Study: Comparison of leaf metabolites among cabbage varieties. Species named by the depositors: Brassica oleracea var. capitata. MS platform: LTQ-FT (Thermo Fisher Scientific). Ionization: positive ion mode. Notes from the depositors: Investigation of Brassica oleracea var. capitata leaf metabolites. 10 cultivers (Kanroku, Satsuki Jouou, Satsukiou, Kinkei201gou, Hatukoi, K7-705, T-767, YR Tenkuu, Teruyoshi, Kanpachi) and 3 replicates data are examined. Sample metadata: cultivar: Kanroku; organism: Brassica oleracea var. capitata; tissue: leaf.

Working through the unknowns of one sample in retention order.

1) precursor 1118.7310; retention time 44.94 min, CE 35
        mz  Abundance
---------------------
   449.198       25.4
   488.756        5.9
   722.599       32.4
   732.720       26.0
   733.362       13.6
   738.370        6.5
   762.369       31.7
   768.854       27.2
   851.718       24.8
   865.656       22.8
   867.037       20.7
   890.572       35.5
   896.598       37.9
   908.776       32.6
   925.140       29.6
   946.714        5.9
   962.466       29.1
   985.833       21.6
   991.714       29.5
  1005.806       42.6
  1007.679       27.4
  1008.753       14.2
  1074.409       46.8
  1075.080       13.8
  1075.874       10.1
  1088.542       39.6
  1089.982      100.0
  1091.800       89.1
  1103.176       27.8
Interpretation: Tentative composition C60H96N9O11+. Another ion of the same compound would help confirm this. Some main peaks are unassigned, so the spectrum may be mixed.

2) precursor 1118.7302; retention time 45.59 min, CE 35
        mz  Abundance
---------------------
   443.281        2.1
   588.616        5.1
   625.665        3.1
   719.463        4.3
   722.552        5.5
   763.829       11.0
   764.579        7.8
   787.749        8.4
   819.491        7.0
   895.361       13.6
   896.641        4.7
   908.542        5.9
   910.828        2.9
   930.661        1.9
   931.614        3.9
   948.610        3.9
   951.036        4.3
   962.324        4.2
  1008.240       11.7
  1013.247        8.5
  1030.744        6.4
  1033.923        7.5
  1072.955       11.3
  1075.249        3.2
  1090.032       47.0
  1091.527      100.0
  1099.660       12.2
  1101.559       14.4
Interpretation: Tentative composition C60H96N9O11+. Another ion of the same compound would help confirm this. Some main peaks are unassigned, so the spectrum may be mixed.

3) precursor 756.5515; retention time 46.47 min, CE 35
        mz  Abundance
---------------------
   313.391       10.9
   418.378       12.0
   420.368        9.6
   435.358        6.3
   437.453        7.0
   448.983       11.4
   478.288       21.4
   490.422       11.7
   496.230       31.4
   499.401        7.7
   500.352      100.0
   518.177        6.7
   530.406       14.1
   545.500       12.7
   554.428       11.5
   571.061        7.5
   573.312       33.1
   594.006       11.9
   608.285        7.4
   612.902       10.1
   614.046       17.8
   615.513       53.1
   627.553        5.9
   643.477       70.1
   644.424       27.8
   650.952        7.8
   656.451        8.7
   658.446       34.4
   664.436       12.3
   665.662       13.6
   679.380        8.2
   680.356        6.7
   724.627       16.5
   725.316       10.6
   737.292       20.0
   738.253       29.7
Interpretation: Tentative composition C42H79NO8P+. This scan alone may not settle the call.

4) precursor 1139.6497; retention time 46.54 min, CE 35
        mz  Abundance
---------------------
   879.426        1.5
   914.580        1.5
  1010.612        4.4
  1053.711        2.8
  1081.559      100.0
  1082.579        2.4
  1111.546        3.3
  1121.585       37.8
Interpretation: Tentative composition C60H92KN8O11+. Another ion of the same compound would help confirm this. Some main peaks are unassigned, so the spectrum may be mixed.

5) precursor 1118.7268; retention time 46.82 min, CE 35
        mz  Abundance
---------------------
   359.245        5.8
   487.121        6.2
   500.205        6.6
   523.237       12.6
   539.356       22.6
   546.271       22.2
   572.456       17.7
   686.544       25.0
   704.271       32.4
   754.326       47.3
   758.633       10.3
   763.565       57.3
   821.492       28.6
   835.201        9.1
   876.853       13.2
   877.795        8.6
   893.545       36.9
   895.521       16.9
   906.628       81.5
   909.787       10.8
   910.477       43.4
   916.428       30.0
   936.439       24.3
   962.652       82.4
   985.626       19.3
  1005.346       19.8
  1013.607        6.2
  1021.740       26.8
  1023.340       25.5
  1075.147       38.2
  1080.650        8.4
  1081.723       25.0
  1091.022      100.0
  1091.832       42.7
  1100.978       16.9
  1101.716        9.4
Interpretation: Ion formula C60H96N9O11+; adduct and structure open. Another ion of the same compound would help confirm this. Some main peaks are unassigned, so the spectrum may be mixed.

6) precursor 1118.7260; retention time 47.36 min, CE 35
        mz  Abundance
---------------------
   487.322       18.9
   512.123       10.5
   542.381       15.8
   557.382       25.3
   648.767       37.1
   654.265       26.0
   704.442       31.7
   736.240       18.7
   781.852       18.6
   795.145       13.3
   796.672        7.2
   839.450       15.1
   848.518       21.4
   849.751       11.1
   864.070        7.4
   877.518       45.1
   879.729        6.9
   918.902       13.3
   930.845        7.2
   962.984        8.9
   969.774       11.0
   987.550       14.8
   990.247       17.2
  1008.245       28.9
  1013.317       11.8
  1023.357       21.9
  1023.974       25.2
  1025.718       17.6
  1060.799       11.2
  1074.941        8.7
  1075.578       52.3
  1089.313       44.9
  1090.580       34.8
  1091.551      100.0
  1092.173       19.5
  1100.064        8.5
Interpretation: Tentative composition C60H96N9O11+. Another ion of the same compound would help confirm this. Some main peaks are unassigned, so the spectrum may be mixed.

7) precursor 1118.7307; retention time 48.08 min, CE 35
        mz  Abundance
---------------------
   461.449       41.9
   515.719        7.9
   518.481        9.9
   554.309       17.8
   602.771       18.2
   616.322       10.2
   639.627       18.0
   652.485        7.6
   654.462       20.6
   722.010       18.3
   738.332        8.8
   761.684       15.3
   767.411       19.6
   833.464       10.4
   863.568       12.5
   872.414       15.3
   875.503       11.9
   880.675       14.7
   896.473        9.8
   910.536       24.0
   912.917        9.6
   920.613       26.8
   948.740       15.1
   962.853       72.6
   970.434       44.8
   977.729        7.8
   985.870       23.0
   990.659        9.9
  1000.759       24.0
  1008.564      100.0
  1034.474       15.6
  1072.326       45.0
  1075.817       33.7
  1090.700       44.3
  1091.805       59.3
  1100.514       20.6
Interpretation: Tentative composition C60H96N9O11+. Another ion of the same compound would help confirm this. Some main peaks are unassigned, so the spectrum may be mixed.

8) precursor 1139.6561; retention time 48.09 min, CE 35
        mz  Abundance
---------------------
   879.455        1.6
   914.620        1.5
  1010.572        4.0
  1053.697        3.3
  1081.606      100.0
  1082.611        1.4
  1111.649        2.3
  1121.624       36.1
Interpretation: [M+K]+ of C60H92N8O11; a weak lead is Aureobasidin A, CCC(C)C1NC(=O)C2CCCN2C(=O)C(Cc2ccccc2)N(C)C(=O)C(Cc2ccccc2)NC(=O)C(C(C)C)N(C)C(=O)C(C(C)CC)OC(=O)C(C(C)(C)O)N(C)C(=O)C(CC(C)C)NC(=O)C(C(C)C)N(C)C1=O or something close to it. Another ion of the same compound would help confirm this.

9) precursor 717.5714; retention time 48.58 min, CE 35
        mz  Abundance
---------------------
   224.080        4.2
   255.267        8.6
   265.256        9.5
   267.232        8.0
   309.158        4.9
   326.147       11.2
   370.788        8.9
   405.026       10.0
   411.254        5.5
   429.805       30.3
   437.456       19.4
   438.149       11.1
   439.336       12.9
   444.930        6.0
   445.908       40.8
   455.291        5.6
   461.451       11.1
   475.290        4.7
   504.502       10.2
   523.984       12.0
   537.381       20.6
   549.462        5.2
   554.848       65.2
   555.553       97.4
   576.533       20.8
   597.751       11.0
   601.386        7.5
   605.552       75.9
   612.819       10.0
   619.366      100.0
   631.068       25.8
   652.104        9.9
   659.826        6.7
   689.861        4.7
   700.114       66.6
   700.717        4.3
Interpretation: Tentative composition C40H78NO9+. What was isolated is the M+1 isotope of that ion.

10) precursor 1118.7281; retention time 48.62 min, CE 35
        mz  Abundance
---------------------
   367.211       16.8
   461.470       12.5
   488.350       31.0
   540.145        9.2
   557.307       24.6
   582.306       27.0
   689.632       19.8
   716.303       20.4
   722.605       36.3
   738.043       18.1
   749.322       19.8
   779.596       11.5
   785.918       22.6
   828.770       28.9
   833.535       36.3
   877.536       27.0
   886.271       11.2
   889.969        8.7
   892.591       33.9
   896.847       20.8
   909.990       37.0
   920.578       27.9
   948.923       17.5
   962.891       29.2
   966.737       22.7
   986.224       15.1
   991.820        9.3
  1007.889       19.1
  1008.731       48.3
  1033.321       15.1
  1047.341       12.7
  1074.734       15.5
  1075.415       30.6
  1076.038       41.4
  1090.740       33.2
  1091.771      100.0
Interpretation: Tentative composition C60H96N9O11+. Another ion of the same compound would help confirm this. Some main peaks are unassigned, so the spectrum may be mixed.

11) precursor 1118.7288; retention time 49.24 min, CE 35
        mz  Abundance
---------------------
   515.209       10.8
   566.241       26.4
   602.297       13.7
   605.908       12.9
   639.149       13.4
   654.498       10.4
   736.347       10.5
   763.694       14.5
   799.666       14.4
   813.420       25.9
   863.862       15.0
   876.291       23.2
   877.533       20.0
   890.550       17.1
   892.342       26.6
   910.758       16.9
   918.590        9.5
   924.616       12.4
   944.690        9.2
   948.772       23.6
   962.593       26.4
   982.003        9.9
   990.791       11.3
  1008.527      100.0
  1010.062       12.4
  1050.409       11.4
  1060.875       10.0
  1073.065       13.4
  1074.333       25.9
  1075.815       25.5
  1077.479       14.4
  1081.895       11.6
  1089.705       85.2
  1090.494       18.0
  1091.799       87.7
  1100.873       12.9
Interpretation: Tentative composition C60H96N9O11+. Another ion of the same compound would help confirm this. Some main peaks are unassigned, so the spectrum may be mixed.

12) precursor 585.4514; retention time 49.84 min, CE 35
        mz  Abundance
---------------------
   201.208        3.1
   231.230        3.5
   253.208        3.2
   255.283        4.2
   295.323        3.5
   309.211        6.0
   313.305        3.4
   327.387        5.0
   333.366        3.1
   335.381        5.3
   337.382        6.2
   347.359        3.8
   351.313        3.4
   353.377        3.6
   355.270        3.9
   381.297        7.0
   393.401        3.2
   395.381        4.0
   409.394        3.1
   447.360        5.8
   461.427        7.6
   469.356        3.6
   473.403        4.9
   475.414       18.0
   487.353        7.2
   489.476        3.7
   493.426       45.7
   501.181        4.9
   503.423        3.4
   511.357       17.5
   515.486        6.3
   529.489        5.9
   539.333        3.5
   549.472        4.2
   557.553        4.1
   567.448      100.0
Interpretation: Tentative composition C37H61O5+.

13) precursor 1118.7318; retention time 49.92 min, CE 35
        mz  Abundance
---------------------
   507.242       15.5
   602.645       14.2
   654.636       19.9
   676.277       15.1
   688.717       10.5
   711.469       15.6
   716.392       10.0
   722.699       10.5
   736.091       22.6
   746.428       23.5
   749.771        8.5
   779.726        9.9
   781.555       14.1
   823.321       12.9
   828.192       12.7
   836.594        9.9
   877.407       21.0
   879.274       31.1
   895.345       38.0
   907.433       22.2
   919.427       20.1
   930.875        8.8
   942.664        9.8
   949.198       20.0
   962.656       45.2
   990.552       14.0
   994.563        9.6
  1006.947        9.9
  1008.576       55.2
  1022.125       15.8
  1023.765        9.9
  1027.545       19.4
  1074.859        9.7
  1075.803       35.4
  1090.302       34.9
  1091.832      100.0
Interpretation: Tentative composition C60H96N9O11+. Another ion of the same compound would help confirm this. Some main peaks are unassigned, so the spectrum may be mixed.

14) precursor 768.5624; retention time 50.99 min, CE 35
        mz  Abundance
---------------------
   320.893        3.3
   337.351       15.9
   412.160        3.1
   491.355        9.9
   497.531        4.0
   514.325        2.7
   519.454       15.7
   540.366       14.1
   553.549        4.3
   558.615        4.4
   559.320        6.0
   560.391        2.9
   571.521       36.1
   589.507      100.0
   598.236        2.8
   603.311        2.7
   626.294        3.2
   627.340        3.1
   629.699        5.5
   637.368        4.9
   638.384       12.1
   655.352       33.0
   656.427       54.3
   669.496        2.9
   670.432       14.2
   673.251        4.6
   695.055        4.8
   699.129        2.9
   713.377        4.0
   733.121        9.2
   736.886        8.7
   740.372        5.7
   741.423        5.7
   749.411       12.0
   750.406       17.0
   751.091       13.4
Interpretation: Tentative composition C43H78NO10+. Some main peaks are unassigned, so the spectrum may be mixed.

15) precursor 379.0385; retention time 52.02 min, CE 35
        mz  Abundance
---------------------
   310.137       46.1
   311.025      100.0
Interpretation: Likely inorganic or metal-containing ion. This scan alone may not settle the call.

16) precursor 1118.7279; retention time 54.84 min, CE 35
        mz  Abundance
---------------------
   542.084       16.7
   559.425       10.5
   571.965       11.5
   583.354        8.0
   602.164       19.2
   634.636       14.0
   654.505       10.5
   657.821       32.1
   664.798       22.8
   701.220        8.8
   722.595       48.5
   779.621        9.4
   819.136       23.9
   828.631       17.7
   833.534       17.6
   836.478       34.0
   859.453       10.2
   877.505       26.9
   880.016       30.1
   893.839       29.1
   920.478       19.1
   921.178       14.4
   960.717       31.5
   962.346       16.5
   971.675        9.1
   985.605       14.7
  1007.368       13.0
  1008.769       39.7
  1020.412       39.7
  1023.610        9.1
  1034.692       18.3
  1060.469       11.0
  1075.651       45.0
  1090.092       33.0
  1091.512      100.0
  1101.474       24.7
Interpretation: Tentative composition C60H96N9O11+. Another ion of the same compound would help confirm this. Some main peaks are unassigned, so the spectrum may be mixed.
